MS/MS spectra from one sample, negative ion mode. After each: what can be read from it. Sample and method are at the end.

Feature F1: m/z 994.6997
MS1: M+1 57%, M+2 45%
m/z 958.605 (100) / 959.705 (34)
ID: Tentative composition C53H101ClNO13-. This ion alone may not settle the call. Some main peaks are unassigned, so the spectrum may be mixed. tR 98.5 min. CE 35.

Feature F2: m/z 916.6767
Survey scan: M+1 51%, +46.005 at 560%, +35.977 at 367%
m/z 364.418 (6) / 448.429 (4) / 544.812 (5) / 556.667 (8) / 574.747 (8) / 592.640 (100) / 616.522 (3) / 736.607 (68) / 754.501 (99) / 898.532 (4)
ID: Tentative composition C50H94NO13-. A better scan would help confirm this. tR 99.6 min. CE 35.
Fragment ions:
  m/z 592.640 C40H82NO-
  m/z 736.607 C44H82NO7-

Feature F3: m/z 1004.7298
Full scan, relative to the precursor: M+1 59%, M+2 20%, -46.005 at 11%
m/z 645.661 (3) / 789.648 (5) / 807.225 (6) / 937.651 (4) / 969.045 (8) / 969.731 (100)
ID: Tentative composition C54H102NO15-. This ion alone may not settle the call. Some main peaks are unassigned, so the spectrum may be mixed. tR 98.4 min. CE 35.

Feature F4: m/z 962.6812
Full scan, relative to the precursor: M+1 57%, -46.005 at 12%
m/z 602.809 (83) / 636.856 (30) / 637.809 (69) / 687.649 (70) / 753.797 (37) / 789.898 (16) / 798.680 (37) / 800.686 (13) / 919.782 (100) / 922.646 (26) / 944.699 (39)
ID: Tentative composition C51H96NO15-. This ion alone may not settle the call. Some main peaks are unassigned, so the spectrum may be mixed. tR 99.7 min. CE 35.

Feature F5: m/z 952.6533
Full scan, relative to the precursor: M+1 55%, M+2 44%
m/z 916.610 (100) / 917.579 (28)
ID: A weak lead: Hex2Cer 38:1;O2, C50H95NO13, [M+Cl]-. This ion alone may not settle the call. tR 99.6 min. CE 35.

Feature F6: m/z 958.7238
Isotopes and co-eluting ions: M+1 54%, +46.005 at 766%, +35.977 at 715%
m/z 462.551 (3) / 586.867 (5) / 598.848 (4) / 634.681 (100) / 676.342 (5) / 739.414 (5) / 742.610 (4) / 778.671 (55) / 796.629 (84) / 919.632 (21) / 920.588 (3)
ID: Tentative composition C53H100NO13-. A better scan would help confirm this. tR 98.4 min. CE 35.
Fragment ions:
  m/z 796.629 C46H86NO9-

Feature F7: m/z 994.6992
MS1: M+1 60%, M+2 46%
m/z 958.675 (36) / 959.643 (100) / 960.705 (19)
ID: Tentative composition C53H101ClNO13-. This ion alone may not settle the call. tR 99.6 min. CE 35.

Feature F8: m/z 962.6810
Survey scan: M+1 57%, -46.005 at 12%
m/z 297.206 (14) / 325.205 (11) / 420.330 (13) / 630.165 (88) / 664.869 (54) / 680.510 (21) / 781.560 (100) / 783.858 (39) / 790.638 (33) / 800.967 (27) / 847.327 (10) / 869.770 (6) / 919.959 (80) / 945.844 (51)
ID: Tentative composition C51H96NO15-. This ion alone may not settle the call. Some main peaks are unassigned, so the spectrum may be mixed. tR 99.6 min. CE 35.

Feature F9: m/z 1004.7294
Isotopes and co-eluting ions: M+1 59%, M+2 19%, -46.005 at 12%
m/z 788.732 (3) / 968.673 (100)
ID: Tentative composition C54H102NO15-. tR 98.6 min. CE 35.

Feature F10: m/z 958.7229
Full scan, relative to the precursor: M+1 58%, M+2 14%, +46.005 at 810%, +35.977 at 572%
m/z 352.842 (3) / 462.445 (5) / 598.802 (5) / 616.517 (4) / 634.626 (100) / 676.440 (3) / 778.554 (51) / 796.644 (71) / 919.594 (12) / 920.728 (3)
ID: Likely the lipid Hex2Cer 41:1;O2 (C53H101NO13, [M-H]-). tR 99.6 min. CE 35.
Fragment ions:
  m/z 616.517 C35H70NO7-
  m/z 796.644 C50H86NO6-

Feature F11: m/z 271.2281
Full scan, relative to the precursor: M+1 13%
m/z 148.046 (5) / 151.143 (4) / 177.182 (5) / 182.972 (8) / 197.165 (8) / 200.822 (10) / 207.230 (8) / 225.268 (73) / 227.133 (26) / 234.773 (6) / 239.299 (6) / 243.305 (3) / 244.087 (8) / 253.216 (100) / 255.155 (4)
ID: Tentative composition C16H31O3-. tR 98.0 min. CE 35.
Fragment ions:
  m/z 253.216 C16H29O2-

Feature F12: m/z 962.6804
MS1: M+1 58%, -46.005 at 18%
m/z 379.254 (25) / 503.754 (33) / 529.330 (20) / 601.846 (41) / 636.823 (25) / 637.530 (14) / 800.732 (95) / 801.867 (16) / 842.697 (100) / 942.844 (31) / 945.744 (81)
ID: Tentative composition C51H96NO15-. This ion alone may not settle the call. Some main peaks are unassigned, so the spectrum may be mixed. tR 99.6 min. CE 35.

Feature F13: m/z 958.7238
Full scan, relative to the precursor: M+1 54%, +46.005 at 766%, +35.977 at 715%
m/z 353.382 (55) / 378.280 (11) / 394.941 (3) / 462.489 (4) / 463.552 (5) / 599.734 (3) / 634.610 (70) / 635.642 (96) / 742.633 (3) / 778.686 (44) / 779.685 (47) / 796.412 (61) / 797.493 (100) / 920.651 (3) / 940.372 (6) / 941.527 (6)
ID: Tentative composition C53H100NO13-. tR 98.5 min. CE 35.
Fragment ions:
  m/z 353.382 C24H49O-
  m/z 378.280 C26H36NO-
  m/z 634.610 C41H80NO3-
  m/z 779.685 C52H91O4-

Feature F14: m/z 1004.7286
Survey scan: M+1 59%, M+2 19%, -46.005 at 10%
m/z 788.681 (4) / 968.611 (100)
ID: Tentative composition C54H102NO15-. This ion alone may not settle the call. Some main peaks are unassigned, so the spectrum may be mixed. tR 98.5 min. CE 35.

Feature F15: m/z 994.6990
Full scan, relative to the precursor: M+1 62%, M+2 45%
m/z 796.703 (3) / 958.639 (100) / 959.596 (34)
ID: Tentative composition C53H101ClNO13-. This ion alone may not settle the call. Some main peaks are unassigned, so the spectrum may be mixed. tR 98.4 min. CE 35.

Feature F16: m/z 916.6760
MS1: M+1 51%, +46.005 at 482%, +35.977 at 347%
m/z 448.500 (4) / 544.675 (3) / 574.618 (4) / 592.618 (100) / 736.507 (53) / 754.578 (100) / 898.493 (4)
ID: Tentative composition C50H94NO13-. A better scan would help confirm this. tR 99.6 min. CE 35.
Fragment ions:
  m/z 754.578 C43H80NO9-

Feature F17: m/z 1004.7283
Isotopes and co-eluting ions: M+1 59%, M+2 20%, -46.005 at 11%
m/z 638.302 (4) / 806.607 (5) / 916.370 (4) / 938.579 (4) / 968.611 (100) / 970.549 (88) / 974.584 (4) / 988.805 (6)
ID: Tentative composition C54H102NO15-. This ion alone may not settle the call. Some main peaks are unassigned, so the spectrum may be mixed. tR 99.6 min. CE 35.

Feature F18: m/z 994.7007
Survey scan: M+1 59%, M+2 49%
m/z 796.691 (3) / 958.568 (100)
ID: Tentative composition C53H101ClNO13-. This ion alone may not settle the call. Some main peaks are unassigned, so the spectrum may be mixed. tR 99.7 min. CE 35.

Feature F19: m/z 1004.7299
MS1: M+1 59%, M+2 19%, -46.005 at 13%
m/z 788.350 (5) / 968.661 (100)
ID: Tentative composition C54H102NO15-. This ion alone may not settle the call. Some main peaks are unassigned, so the spectrum may be mixed. tR 98.5 min. CE 35.

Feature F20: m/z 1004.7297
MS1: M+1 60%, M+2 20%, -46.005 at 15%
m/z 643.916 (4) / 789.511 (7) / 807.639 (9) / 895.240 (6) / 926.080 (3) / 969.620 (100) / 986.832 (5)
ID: Tentative composition C54H102NO15-. This ion alone may not settle the call. Some main peaks are unassigned, so the spectrum may be mixed. tR 99.7 min. CE 35.

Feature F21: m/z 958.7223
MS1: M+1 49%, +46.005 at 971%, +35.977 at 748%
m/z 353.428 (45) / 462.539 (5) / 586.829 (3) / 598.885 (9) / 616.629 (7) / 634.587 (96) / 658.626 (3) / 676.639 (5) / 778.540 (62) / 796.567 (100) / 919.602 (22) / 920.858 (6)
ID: A weak lead: Hex2Cer 41:1;O2, C53H101NO13, [M-H]-. A better scan would help confirm this. tR 98.6 min. CE 35.

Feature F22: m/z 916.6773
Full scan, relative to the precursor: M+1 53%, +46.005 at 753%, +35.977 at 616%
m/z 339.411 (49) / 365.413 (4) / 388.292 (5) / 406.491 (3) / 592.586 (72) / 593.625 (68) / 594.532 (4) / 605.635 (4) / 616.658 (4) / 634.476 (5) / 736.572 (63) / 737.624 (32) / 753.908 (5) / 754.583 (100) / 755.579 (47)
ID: A weak lead: Hex2Cer 38:1;O2, C50H95NO13, [M-H]-. tR 98.5 min. CE 35.
Fragment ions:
  m/z 593.625 C40H81O2-
  m/z 736.572 C43H78NO8-
  m/z 737.624 C45H85O7-
  m/z 754.583 C43H80NO9-
  m/z 755.579 C47H79O7-

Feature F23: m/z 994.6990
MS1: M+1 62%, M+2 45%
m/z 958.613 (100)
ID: Tentative composition C53H101ClNO13-. This ion alone may not settle the call. Some main peaks are unassigned, so the spectrum may be mixed. tR 98.4 min. CE 35.

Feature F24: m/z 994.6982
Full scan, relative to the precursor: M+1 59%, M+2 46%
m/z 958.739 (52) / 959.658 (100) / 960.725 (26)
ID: A weak lead: Hex2Cer 41:1;O2, C53H101NO13, [M+Cl]-. This ion alone may not settle the call. tR 99.5 min. CE 35.
Fragment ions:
  m/z 959.658 C53H96ClO12-

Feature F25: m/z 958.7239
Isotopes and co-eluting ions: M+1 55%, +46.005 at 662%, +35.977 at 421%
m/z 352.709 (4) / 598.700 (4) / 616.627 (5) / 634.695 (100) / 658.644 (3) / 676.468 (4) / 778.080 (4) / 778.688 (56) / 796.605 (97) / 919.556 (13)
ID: A weak lead: Hex2Cer 41:1;O2, C53H101NO13, [M-H]-. A better scan would help confirm this. tR 99.7 min. CE 35.
Fragment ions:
  m/z 676.468 C35H66NO11-
  m/z 778.688 C48H92NO6-

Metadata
Listed for the study as a whole: food metagenome, blank sample
Mass spectrometer: LTQ-FT (Thermo Fisher Scientific)
Run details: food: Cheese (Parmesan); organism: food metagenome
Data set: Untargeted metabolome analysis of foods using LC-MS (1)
